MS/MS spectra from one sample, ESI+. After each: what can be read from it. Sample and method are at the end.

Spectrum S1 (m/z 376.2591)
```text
57.0703/0.160 <C4H9+>
126.0551/0.013 <C6H8NO2+>
209.1285/0.084 <C11H17N2O2+>
210.1127/0.012 <C11H16NO3+>
218.1288/0.021 <C12H16N3O+>
219.1128/0.014 <C12H15N2O2+>
275.1751/0.040 <C16H23N2O2+>
292.2017/0.065 <C16H26N3O2+>
293.1859/0.099 <C16H25N2O3+>
294.1891/0.020
302.1859/0.172 <C17H24N3O2+>
303.1897/0.036
358.2483/0.016 <C21H32N3O2+>
376.2592/1.000 <C21H34N3O3+ (precursor)>
```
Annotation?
[M+H]+ of C21H33N3O3, probably CC(C)(C)C(=O)Nc1cc(NC(=O)C(C)(C)C)cc(NC(=O)C(C)(C)C)c1. tR 4.6 min.
Chance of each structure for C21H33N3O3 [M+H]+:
- CC(C)(C)C(=O)Nc1cc(NC(=O)C(C)(C)C)cc(NC(=O)C(C)(C)C)c1, p=0.74
- other, p=0.26

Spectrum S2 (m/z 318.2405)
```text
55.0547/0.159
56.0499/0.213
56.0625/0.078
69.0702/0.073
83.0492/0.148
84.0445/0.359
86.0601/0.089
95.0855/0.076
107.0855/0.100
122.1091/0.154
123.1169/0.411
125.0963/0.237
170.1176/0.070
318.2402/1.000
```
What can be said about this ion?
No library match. Formula: undetermined. Fragments with one fitting formula: 170.1176 C9H16NO2+, 125.0963 C8H13O+, 123.1169 C9H15+, 107.0855 C8H11+, 95.0855 C7H11+, 86.0601 C4H8NO+, 84.0445 C4H6NO+, 83.0492 C5H7O+, 69.0702 C5H9+, 56.0499 C3H6N+, 55.0547 C4H7+. tR 4.8 min.

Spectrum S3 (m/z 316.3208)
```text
56.0499/0.031 <C3H6N+>
57.0703/0.189 <C4H9+>
60.0448/0.057 <C2H6NO+>
70.0654/0.064 <C4H8N+>
71.0858/0.117 <C5H11+>
83.0855/0.027 <C6H11+>
85.1012/0.082 <C6H13+>
88.0757/0.200 <C4H10NO+>
95.0854/0.034 <C7H11+>
97.0649/0.027 <C6H9O+>
106.0863/0.477 <C4H12NO2+>
113.0597/0.165
270.2790/0.042 <C17H36NO+>
316.3208/1.000 <C19H42NO2+ (precursor)>
```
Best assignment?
Tentative composition C19H42NO2+. tR 4.7 min.
Chance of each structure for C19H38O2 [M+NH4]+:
- FA 19:0, CCCCCCCCCCCCCCCCCCC(=O)O, p=0.26
- Methyl stearate, CCCCCCCCCCCCCCCCCC(=O)OC, p=0.09
- other, p=0.65

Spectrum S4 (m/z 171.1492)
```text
72.0446/0.168 <C3H6NO+>
83.0856/0.094 <C6H11+>
88.9526/0.340
89.0709/0.402 <C3H9N2O+>
100.1121/1.000 <C6H14N+>
109.1013/0.096 <C8H13+>
111.0805/0.189 <C7H11O+>
122.0193/0.101
128.1435/0.137 <C8H18N+>
130.9666/0.109
132.0038/0.107
148.9774/0.182
150.0143/0.148
171.1492/0.409 <C9H19N2O+ (precursor)>
```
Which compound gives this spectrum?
C9H19N2O+; most likely C9H18N2O as [M+H]+. No structure assigned. tR 4.8 min.

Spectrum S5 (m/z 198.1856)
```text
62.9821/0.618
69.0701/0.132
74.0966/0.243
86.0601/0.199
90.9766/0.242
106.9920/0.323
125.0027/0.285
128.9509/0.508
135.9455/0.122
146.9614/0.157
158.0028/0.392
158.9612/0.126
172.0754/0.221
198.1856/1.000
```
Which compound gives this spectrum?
Ion formula C12H24NO+; adduct and structure open. This scan alone may not settle the call. Some main peaks are unassigned, so the spectrum may be mixed. tR 4.8 min.

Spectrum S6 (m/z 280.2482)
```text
57.0703/0.193 <C4H9+>
69.0702/0.076 <C5H9+>
71.0858/0.272 <C5H11+>
82.9450/0.182
83.0855/0.071 <C6H11+>
85.0285/0.084 <C4H5O2+>
89.0597/0.777
90.9766/0.074
97.1012/0.071 <C7H13+>
133.0863/0.096
151.0965/1.000 <C6H15O4+>
216.9508/0.089
225.1022/0.083
263.2222/0.105 <C14H31O4+>
```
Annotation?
[M+NH4]+ of C14H30O4; best candidate, uncertain: 2-[2-(2-octoxyethoxy)ethoxy]ethanol, CCCCCCCCOCCOCCOCCO. tR 4.7 min.
Chance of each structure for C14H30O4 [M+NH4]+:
- 2-[2-(2-octoxyethoxy)ethoxy]ethanol, CCCCCCCCOCCOCCOCCO, p=0.55
- 2-[2-[2-(2-ethylhexoxy)ethoxy]ethoxy]ethanol, CCCCC(CC)COCCOCCOCCO, p=0.03
- other, p=0.42

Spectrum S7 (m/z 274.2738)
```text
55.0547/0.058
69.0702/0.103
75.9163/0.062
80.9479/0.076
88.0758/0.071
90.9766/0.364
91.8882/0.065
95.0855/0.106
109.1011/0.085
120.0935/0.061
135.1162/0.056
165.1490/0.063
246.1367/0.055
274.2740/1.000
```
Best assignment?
Tentative composition C16H36NO2+. This scan alone may not settle the call. tR 4.7 min.

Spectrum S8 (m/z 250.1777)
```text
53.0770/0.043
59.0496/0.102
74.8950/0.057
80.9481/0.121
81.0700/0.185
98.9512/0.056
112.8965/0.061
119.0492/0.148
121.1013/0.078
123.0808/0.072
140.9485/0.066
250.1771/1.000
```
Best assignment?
Ion formula C13H25NNaO2+; adduct and structure open. Another ion of the same compound would help confirm this. tR 4.8 min.

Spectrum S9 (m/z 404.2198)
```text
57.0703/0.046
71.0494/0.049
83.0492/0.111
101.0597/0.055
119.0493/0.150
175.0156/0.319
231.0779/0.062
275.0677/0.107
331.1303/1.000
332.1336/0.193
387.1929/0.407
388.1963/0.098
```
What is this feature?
Reads as metal adduct ion. tR 4.7 min.

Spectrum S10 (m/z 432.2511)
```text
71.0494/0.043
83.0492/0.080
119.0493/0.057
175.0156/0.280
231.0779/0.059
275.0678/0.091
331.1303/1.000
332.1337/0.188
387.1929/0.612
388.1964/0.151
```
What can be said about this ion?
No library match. Ranked ion formulas (unconfirmed): C21H39NO6P+ 0.18. Precursor loses C2H7N to 387.1929. Fragments with one fitting formula: 83.0492 C5H7O+. tR 4.7 min.

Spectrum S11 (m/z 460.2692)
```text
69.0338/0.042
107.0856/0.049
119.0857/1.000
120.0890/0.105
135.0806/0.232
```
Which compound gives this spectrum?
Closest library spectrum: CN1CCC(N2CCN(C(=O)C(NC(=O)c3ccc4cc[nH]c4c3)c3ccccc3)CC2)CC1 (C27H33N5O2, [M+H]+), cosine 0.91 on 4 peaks; too weak to name it. Formula: undetermined. Fragments with one fitting formula: 135.0806 C9H11O+, 119.0857 C9H11+. tR 4.8 min.

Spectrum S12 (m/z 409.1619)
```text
69.0701/0.080 <C5H9+>
80.9479/0.043
81.0701/0.029 <C6H9+>
89.0597/0.218
90.9766/0.173
91.8895/0.036
97.1011/0.047 <C7H13+>
111.1169/0.029 <C8H15+>
123.1169/0.030 <C9H15+>
133.0861/0.104
195.1229/0.315 <C8H19O5+>
289.1048/0.034 <C14H18NaO5+>
375.3100/0.050
409.1619/1.000 <C22H26NaO6+ (precursor)>
```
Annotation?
Tentative composition C22H26NaO6+. This scan alone may not settle the call. tR 4.6 min.

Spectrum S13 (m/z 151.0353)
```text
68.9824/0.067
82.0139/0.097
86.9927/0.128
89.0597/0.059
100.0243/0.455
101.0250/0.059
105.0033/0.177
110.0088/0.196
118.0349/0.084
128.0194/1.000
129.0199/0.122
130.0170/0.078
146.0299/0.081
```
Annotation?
Likely magnesium adduct ion: MgC5H7N2O2+. tR 4.8 min.

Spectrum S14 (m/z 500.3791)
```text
57.0703/0.164 <C4H9+>
71.0858/0.295 <C5H11+>
87.0441/0.047 <C4H7O2+>
89.0597/1.000 <C4H9O2+>
90.0630/0.046
133.0861/0.469 <C6H13O3+>
177.1122/0.159 <C8H17O4+>
371.2272/0.051 <C16H35O9+>
```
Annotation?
[M+NH4]+ of C24H50O9; best candidate, uncertain: CCCCCCCCOCCOCCOCCOCCOCCOCCOCCOCCO. tR 4.7 min.
Chance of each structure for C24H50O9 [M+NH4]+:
- CCCCCCCCOCCOCCOCCOCCOCCOCCOCCOCCO, p=0.64
- other, p=0.36

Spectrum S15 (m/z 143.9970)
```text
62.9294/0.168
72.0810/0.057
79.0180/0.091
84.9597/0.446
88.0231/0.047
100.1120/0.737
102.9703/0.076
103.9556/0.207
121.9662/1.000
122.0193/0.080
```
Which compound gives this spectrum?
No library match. Formula: undetermined. Fragments with one fitting formula: 79.0180 C5H3O+. tR 4.6 min.

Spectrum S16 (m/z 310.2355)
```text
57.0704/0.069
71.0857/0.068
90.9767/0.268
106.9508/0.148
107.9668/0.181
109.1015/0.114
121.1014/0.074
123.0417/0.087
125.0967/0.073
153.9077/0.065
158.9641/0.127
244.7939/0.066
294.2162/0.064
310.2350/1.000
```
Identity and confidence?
Ion formula C16H33NNaO3+; adduct and structure open. Another ion of the same compound would help confirm this. tR 4.8 min.

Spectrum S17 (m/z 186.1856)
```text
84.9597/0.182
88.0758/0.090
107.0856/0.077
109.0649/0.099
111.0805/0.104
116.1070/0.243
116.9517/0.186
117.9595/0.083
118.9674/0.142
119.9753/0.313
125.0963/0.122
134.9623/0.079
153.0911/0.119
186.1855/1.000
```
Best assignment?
C11H24NO+; most likely C11H23NO as [M+H]+. No structure assigned. tR 4.8 min.

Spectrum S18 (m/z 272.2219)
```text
62.0604/0.112 <C2H8NO+>
71.0858/0.093 <C5H11+>
81.0700/0.140 <C6H9+>
83.0856/0.140 <C6H11+>
90.9766/1.000
95.0855/0.117 <C7H11+>
109.1012/0.150 <C8H13+>
111.0804/0.092 <C7H11O+>
121.1013/0.085 <C9H13+>
163.1480/0.179 <C12H19+>
180.1749/0.136 <C12H22N+>
204.9571/0.139
226.1801/0.678 <C13H24NO2+>
228.1957/0.099 <C13H26NO2+>
```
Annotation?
C15H30NO3+; most likely C15H29NO3 as [M+H]+. No structure assigned. tR 4.8 min.

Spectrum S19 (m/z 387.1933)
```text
57.0703/0.080 <C4H9+>
71.0494/0.099 <C4H7O+>
83.0492/0.181 <C5H7O+>
101.0597/0.072 <C5H9O2+>
105.0699/0.041 <C8H9+>
119.0492/0.109 <C8H7O+>
175.0155/0.625
176.0189/0.045
227.0466/0.046
231.0779/0.081
275.0676/0.146
331.1302/1.000 <C17H19N2O5+>
332.1336/0.187
387.1928/0.122 <C21H27N2O5+ (precursor)>
```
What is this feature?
Tentative composition C21H27N2O5+. This scan alone may not settle the call. tR 4.7 min.

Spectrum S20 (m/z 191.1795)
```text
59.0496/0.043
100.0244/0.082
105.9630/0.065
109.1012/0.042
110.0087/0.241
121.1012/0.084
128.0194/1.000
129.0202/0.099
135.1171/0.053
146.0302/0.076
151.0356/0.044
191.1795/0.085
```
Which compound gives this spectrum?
Tentative composition C14H23+. This scan alone may not settle the call. Some main peaks are unassigned, so the spectrum may be mixed. tR 4.8 min.

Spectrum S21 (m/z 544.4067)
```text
57.0703/0.153 <C4H9+>
71.0857/0.303 <C5H11+>
87.0440/0.061 <C4H7O2+>
89.0597/1.000 <C4H9O2+>
90.0631/0.058
131.0705/0.045 <C6H11O3+>
133.0861/0.438 <C6H13O3+>
177.1122/0.098 <C8H17O4+>
409.1750/0.047
```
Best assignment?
[M+NH4]+ of C26H54O10; best candidate, uncertain: CCCCCCCCOCCOCCOCCOCCOCCOCCOCCOCCOCCO. tR 4.7 min.
Chance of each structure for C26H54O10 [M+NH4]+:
- CCCCCCCCOCCOCCOCCOCCOCCOCCOCCOCCOCCO, p=0.57
- CCCCC(CC)COCCOCCOCCOCCOCCOCCOCCOCCOCCO, p=0.07
- other, p=0.36

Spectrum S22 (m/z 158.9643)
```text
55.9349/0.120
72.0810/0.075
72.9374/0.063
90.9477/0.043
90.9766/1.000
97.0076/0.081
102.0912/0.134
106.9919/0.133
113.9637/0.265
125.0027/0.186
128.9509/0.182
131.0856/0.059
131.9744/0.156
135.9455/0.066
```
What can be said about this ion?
Reads as inorganic or metal-containing ion. This scan alone may not settle the call. tR 4.8 min.

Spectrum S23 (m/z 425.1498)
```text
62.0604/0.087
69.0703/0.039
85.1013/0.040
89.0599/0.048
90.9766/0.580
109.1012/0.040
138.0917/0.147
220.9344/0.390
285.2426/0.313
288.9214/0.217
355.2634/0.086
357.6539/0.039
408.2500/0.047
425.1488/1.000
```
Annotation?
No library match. Formula: undetermined. Fragments with one fitting formula: 138.0917 C8H12NO+, 109.1012 C8H13+, 89.0599 C4H9O2+, 85.1013 C6H13+, 69.0703 C5H9+, 62.0604 C2H8NO+. tR 4.7 min.

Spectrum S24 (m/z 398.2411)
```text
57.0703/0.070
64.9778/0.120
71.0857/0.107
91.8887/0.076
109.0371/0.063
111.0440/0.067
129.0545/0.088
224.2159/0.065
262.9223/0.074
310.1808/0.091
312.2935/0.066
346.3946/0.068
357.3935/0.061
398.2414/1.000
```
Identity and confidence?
Tentative composition C21H33N3NaO3+. Another ion of the same compound would help confirm this. tR 4.7 min.

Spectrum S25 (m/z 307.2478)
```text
57.0703/0.166 <C4H9+>
71.0857/0.230 <C5H11+>
89.0597/1.000 <C4H9O2+>
90.9766/0.150
107.0702/0.064 <C4H11O3+>
133.0860/0.426 <C6H13O3+>
151.0968/0.099 <C6H15O4+>
177.1123/0.048 <C8H17O4+>
195.1230/0.420 <C8H19O5+>
196.1261/0.046
```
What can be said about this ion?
[M+H]+ of C16H34O5, probably CCCCCCCCOCCOCCOCCOCCO. tR 4.7 min.
Chance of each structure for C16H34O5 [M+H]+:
- CCCCCCCCOCCOCCOCCOCCO, p=0.82
- other, p=0.18

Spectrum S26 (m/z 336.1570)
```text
80.9478/0.088
90.9766/0.149
91.8877/0.088
98.0684/0.043
122.9025/0.048
123.0804/0.057 <C8H11O+>
123.1169/0.129 <C9H15+>
124.1122/0.232 <C8H14N+>
127.9181/0.051
136.0526/1.000 <C8H8O2+•>
138.0495/0.121
218.1202/0.060
304.0215/0.056
336.1565/0.137 <C19H23NNaO3+ (precursor)>
```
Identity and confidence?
C19H23NNaO3+; most likely C19H23NO3 as [M+Na]+. No structure assigned. Another ion of the same compound would help confirm this. tR 4.7 min.

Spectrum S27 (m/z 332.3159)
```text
56.0499/0.187 <C3H6N+>
57.0703/0.314 <C4H9+>
58.0656/0.160 <C3H8N+>
71.0858/0.262 <C5H11+>
74.0602/0.277 <C3H8NO+>
85.1012/0.243 <C6H13+>
95.0856/0.299 <C7H11+>
109.1013/0.139 <C8H13+>
121.1011/0.140 <C9H13+>
122.0812/0.756 <C4H12NO3+>
128.9537/0.678
135.1171/0.231 <C10H15+>
149.0598/0.133
332.3156/1.000 <C19H42NO3+ (precursor)>
```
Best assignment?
Tentative composition C19H42NO3+. This scan alone may not settle the call. tR 4.8 min.
Chance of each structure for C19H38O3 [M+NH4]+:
- Methyl 12-hydroxyoctadecanoate, CCCCCCC(O)CCCCCCCCCCC(=O)OC, p=0.04
- methyl 10-hydroxyoctadecanoate, CCCCCCCCC(O)CCCCCCCCC(=O)OC, p=0.04
- methyl 13-hydroxyoctadecanoate, CCCCCC(O)CCCCCCCCCCCC(=O)OC, p=0.03
- other, p=0.89

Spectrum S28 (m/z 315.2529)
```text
67.0545/0.152 <C5H7+>
69.0701/0.135 <C5H9+>
81.0700/0.380 <C6H9+>
83.0856/0.114 <C6H11+>
90.9766/0.115
95.0855/0.348 <C7H11+>
107.0857/0.111 <C8H11+>
109.1012/0.242 <C8H13+>
123.1169/0.129 <C9H15+>
197.1175/1.000
261.2213/0.097 <C18H29O+>
279.2315/0.202 <C18H31O2+>
297.2422/0.109 <C18H33O3+>
299.1849/0.290
```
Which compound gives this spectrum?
Ion formula C18H35O4+; adduct and structure open. This scan alone may not settle the call. tR 4.6 min.

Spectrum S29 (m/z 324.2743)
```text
57.0703/0.155 <C4H9+>
71.0857/0.235 <C5H11+>
89.0597/1.000 <C4H9O2+>
90.0630/0.046
107.0703/0.081 <C4H11O3+>
133.0861/0.501 <C6H13O3+>
151.0965/0.089 <C6H15O4+>
177.1122/0.094 <C8H17O4+>
195.1230/0.795 <C8H19O5+>
196.1262/0.081
307.2475/0.174 <C16H35O5+>
```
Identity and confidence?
[M+NH4]+ of C16H34O5; best candidate, uncertain: CCCCCCCCOCCOCCOCCOCCO. tR 4.7 min.
Chance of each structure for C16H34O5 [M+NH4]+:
- CCCCCCCCOCCOCCOCCOCCO, p=0.64
- other, p=0.36

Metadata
Organism: Homo sapiens
MS platform: Q Exactive
Sample: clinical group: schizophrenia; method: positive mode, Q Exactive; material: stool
Dataset: Schizophrenia and aging study
Keywords: Metabolomics, Stool, LC/MS
MassIVE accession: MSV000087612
